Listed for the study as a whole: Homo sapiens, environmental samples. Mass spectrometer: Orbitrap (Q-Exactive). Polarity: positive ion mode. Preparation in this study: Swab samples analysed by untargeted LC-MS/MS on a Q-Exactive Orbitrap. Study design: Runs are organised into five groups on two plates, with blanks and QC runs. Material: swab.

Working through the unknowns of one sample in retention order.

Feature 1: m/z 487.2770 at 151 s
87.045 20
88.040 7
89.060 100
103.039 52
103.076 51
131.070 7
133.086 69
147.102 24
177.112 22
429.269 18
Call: Tentative composition C21H43O12+. A better scan would help confirm this.
Fragment ions: 87.045 = C4H7O2+ | 89.060 = C4H9O2+ | 103.039 = C4H7O3+ | 103.076 = C5H11O2+ | 147.102 = C7H15O3+ | 429.269 = C19H41O10+ (loss of C2H2O2)
Structure candidates for C21H42O12 [M+H]+, most likely first: O=C(O)CCOCCOCCOCCOCCOCCOCCOCCOCCOCCO: 0.12 | COC(=O)COCCOCCOCCOCCOCCOCCOCCOCCOCCO: 0.06 | O=COCCOCCOCCOCCOCCOCCOCCOCCOCCOCCO (in silico): 0.04 | something else: 0.78

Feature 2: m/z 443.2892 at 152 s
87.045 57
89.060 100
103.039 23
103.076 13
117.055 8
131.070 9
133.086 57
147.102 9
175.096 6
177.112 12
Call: Small ions: 117.055 C5H9O3+, 103.076 C5H11O2+, 103.039 C4H7O3+, 89.060 C4H9O2+, 87.045 C4H7O2+.

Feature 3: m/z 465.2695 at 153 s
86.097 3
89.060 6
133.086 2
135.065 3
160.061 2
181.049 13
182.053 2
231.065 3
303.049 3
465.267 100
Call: Small ions: 89.060 C4H9O2+, 86.097 C5H12N+.

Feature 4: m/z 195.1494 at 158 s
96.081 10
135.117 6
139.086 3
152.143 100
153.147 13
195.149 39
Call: Tentative composition C11H19N2O+. Another ion of the same compound would help confirm this.
Fragment ions: 96.081 = C6H10N+ (loss of C5H9NO) | 135.117 = C10H15+ (loss of CH4N2O) | 152.143 = C10H18N+ (loss of HNCO) | 195.149 = C11H19N2O+ precursor

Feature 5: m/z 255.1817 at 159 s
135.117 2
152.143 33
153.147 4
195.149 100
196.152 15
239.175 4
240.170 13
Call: Formula candidates: C12H23N4O2+ (score 0.70, explains 72%). Under C12H23N4O2+: fragment formulas: 195.149 C11H19N2O+, 152.143 C10H18N+.

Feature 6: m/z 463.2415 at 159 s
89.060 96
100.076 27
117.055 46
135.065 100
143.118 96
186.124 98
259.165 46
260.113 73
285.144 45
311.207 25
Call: Small ions: 117.055 C5H9O3+, 100.076 C5H10NO+, 89.060 C4H9O2+.

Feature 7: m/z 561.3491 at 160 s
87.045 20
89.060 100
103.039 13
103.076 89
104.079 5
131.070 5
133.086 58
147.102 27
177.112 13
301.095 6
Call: [M+H]+ of C25H52O13; best candidate, uncertain: COCCOCCOCCOCCOCCOCCOCCOCCOCCOCCOCCOCCO. Class: Organooxygen compounds.
Fragment ions: 87.045 = C4H7O2+ | 89.060 = C4H9O2+ | 103.039 = C4H7O3+ | 103.076 = C5H11O2+ | 147.102 = C7H15O3+
Structure candidates for C25H52O13 [M+H]+, most likely first: COCCOCCOCCOCCOCCOCCOCCOCCOCCOCCOCCOCCO: 0.64 | something else: 0.36

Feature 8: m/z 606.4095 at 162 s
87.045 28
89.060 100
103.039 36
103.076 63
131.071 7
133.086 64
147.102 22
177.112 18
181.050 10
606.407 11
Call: Ion C27H60NO13+, likely [M+NH4]+ of C27H56O13; structure open. Class: Organooxygen compounds.
Fragment ions: 87.045 = C4H7O2+ | 89.060 = C4H9O2+ | 103.039 = C4H7O3+ | 103.076 = C5H11O2+ | 147.102 = C7H15O3+ | 181.050 = C9H9O4+ | 606.407 = C27H60NO13+ precursor
Structure candidates for C27H56O13 [M+NH4]+, most likely first: CCOCCOCCOCCOCCOCCOCCOCCOCCOCCOCCOCCOCCOC: 0.40 | CCCOCCOCCOCCOCCOCCOCCOCCOCCOCCOCCOCCOCCO: 0.06 | something else: 0.54

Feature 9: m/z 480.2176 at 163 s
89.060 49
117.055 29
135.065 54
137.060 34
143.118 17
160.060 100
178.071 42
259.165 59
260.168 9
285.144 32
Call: Small ions: 117.055 C5H9O3+, 89.060 C4H9O2+.

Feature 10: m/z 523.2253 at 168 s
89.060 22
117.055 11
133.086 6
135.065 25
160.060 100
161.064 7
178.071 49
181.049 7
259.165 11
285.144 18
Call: Small ions: 117.055 C5H9O3+, 89.060 C4H9O2+. Formula candidates: C29H35N2O5S+ (score 0.17, explains 97%).

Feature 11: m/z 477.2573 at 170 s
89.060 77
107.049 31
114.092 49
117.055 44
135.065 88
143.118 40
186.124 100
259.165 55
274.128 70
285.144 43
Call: Small ions: 117.055 C5H9O3+, 114.092 C6H12NO+, 107.049 C7H7O+, 89.060 C4H9O2+.

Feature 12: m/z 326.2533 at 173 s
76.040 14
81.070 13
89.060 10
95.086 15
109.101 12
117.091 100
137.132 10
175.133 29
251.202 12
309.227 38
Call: Ion C15H36NO6+, likely [M+NH4]+ of C15H32O6; structure open.
Fragment ions: 81.070 = C6H9+ | 89.060 = C4H9O2+ | 95.086 = C7H11+ | 109.101 = C8H13+ | 117.091 = C6H13O2+ | 137.132 = C10H17+ (loss of C5H19NO6) | 175.133 = C9H19O3+ (loss of C6H17NO3) | 309.227 = C15H33O6+ (loss of NH3)
Structure candidates for C15H32O6 [M+NH4]+, most likely first: OCCCOCCCOCCCOCCCOCCCO: 0.24 | PPG (5), CC(O)COC(C)COC(C)COC(C)COC(C)CO: 0.07 | something else: 0.69

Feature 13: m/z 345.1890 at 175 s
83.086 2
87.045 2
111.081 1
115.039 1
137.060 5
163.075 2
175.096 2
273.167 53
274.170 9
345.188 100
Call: Ion C15H30NaO7+, likely [M+Na]+ of C15H30O7; structure open. Another ion of the same compound would help confirm this.
Fragment ions: 83.086 = C6H11+ | 137.060 = C8H9O2+ | 163.075 = C10H11O2+ (loss of C5H19NaO5) | 273.167 = C12H26NaO5+ (loss of C3H4O2) | 345.188 = C15H30NaO7+ precursor

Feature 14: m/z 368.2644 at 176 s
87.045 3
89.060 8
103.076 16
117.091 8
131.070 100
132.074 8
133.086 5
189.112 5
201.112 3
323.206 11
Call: Tentative composition C17H38NO7+.
Fragment ions: 89.060 = C4H9O2+ | 103.076 = C5H11O2+ | 117.091 = C6H13O2+ | 189.112 = C9H17O4+ (loss of C8H21NO3) | 323.206 = C15H31O7+ (loss of C2H7N)

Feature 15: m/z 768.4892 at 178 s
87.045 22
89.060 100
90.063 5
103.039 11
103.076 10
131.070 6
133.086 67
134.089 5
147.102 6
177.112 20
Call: Small ions: 103.076 C5H11O2+, 103.039 C4H7O3+, 89.060 C4H9O2+, 87.045 C4H7O2+.

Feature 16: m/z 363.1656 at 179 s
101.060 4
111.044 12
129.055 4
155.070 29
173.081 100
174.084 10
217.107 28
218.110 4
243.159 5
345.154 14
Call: [M+H]+ of C16H26O9; best candidate, uncertain: O=C(O)CCCCC(=O)OCCOCCOC(=O)CCCCC(=O)O. Class: Carboxylic acids and derivatives.
Fragment ions: 101.060 = C5H9O2+ | 111.044 = C6H7O2+ | 155.070 = C8H11O3+ | 173.081 = C8H13O4+ (loss of C8H14O5) | 217.107 = C10H17O5+ (loss of C6H10O4) | 243.159 = C13H23O4+ (loss of C3H4O5) | 345.154 = C16H25O8+ (loss of H2O)
Structure candidates for C16H26O9 [M+H]+, most likely first: O=C(O)CCCCC(=O)OCCOCCOC(=O)CCCCC(=O)O: 0.56 | something else: 0.44

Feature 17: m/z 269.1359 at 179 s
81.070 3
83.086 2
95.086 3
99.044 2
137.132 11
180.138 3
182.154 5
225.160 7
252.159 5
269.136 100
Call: Ion C12H22NaO5+, likely [M+Na]+ of C12H22O5; structure open. Another ion of the same compound would help confirm this.
Fragment ions: 81.070 = C6H9+ (loss of C6H13NaO5) | 83.086 = C6H11+ (loss of C6H11NaO5) | 95.086 = C7H11+ (loss of C5H11NaO5) | 99.044 = C5H7O2+ (loss of C7H15NaO3) | 137.132 = C10H17+ (loss of C2H5NaO5) | 269.136 = C12H22NaO5+ precursor

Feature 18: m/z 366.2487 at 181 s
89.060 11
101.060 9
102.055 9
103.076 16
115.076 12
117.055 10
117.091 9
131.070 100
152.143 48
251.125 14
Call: Formula candidates: C17H36NO7+ (score 0.69, explains 88%). Under C17H36NO7+: assigned ions: 152.143 C10H18N+, 117.091 C6H13O2+, 117.055 C5H9O3+, 115.076 C6H11O2+, 103.076 C5H11O2+, 101.060 C5H9O2+, 89.060 C4H9O2+.

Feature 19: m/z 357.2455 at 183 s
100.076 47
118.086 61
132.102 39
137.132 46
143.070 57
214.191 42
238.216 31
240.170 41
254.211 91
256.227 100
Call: Small ions: 137.132 C10H17+, 118.086 C5H12NO2+, 100.076 C5H10NO+.

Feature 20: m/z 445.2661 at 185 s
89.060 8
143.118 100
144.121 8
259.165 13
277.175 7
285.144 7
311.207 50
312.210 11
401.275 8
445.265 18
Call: Small ions: 89.060 C4H9O2+. Formula candidates: C20H37N4O7+ (score 0.43, explains 84%).

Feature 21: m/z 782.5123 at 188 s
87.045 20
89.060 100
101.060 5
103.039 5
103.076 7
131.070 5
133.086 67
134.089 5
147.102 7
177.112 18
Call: Tentative composition C35H76NO17+.
Fragment ions: 87.045 = C4H7O2+ | 89.060 = C4H9O2+ | 101.060 = C5H9O2+ | 103.039 = C4H7O3+ | 103.076 = C5H11O2+ | 147.102 = C7H15O3+

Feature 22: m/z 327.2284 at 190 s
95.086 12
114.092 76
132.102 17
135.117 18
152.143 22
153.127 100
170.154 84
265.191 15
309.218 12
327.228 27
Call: Losses from the precursor: H2O to 309.218. Formula candidates: C17H31N2O4+ (score 0.87, explains 92%). The first would be C17H30N2O4 as [M+H]+. Under C17H31N2O4+: fragment formulas: 309.218 C17H29N2O3+, 265.191 C15H25N2O2+, 170.154 C10H20NO+, 153.127 C10H17O+, 152.143 C10H18N+, 135.117 C10H15+, 132.102 C6H14NO2+, 114.092 C6H12NO+, 95.086 C7H11+.

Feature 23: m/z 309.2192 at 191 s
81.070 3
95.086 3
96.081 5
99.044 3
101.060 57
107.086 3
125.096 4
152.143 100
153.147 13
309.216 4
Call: Small ions: 101.060 C5H9O2+.

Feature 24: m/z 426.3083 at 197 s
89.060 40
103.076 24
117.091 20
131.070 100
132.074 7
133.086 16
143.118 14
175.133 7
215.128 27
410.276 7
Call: Tentative composition C20H44NO8+. Another ion of the same compound would help confirm this.
Fragment ions: 89.060 = C4H9O2+ | 103.076 = C5H11O2+ | 117.091 = C6H13O2+ | 175.133 = C9H19O3+ | 215.128 = C11H19O4+ | 410.276 = C19H40NO8+ (loss of CH4)

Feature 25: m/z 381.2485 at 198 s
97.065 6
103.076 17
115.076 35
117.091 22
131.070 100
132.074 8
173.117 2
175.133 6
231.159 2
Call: Ion C18H37O8+, likely [M+H]+ of C18H36O8; structure open. Another ion of the same compound would help confirm this.
Fragment ions: 97.065 = C6H9O+ | 103.076 = C5H11O2+ | 115.076 = C6H11O2+ | 117.091 = C6H13O2+ | 175.133 = C9H19O3+

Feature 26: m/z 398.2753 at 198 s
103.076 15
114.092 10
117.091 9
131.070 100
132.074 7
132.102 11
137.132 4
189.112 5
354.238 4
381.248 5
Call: Tentative composition C18H40NO8+.
Fragment ions: 103.076 = C5H11O2+ | 117.091 = C6H13O2+ | 189.112 = C9H17O4+ | 381.248 = C18H37O8+ (loss of NH3)

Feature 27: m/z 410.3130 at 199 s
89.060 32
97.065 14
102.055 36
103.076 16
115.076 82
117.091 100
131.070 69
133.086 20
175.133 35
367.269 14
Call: Small ions: 117.091 C6H13O2+, 115.076 C6H11O2+, 103.076 C5H11O2+, 102.055 C4H8NO2+, 97.065 C6H9O+, 89.060 C4H9O2+. Formula candidates: C20H44NO7+ (score 0.11, explains 97%).

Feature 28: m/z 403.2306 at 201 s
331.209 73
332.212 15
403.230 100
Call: Ion C18H36NaO8+, likely [M+Na]+ of C18H36O8; structure open.
Fragment ions: 331.209 = C15H32NaO6+ (loss of C3H4O2) | 403.230 = C18H36NaO8+ precursor
Structure candidates for C18H36O8 [M+Na]+, most likely first: CC(O)COC(C)COC(C)COC(C)COC(C)COCCC(=O)O: 0.30 | CCC(C)COCCOCCOCCOCCOCCOCCC(=O)O: 0.12 | CC(O)COC(C)COC(C)COC(C)COC(C)COC(C)C(=O)O (in silico): 0.03 | something else: 0.55

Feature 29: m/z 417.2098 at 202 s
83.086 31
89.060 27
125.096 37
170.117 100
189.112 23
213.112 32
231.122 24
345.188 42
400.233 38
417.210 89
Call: Small ions: 125.096 C8H13O+, 89.060 C4H9O2+, 83.086 C6H11+.

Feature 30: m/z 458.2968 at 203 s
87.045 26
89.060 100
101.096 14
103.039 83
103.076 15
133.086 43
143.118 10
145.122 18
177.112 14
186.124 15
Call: Formula candidates: C20H44NO10+ (score 0.60, explains 91%). Under C20H44NO10+: fragment formulas: 145.122 C8H17O2+, 103.076 C5H11O2+, 103.039 C4H7O3+, 101.096 C6H13O+, 89.060 C4H9O2+, 87.045 C4H7O2+.

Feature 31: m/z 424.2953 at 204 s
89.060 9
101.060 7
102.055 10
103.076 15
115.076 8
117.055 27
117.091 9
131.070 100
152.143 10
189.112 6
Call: Small ions: 152.143 C10H18N+, 117.091 C6H13O2+, 117.055 C5H9O3+, 115.076 C6H11O2+, 103.076 C5H11O2+, 102.055 C4H8NO2+, 101.060 C5H9O2+, 89.060 C4H9O2+.

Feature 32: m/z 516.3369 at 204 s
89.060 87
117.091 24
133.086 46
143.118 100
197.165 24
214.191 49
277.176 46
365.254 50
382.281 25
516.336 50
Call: Small ions: 117.091 C6H13O2+, 89.060 C4H9O2+.

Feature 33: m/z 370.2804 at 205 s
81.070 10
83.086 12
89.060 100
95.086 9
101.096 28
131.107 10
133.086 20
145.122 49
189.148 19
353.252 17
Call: Ion C17H40NO7+, likely [M+NH4]+ of C17H36O7; structure open. Class: Organooxygen compounds.
Fragment ions: 81.070 = C6H9+ | 83.086 = C6H11+ | 89.060 = C4H9O2+ | 95.086 = C7H11+ | 101.096 = C6H13O+ | 131.107 = C7H15O2+ | 145.122 = C8H17O2+ | 189.148 = C10H21O3+ (loss of C7H19NO4)

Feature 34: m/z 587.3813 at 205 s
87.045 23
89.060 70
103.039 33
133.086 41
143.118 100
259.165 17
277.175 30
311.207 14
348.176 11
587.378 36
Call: Small ions: 103.039 C4H7O3+, 89.060 C4H9O2+, 87.045 C4H7O2+.
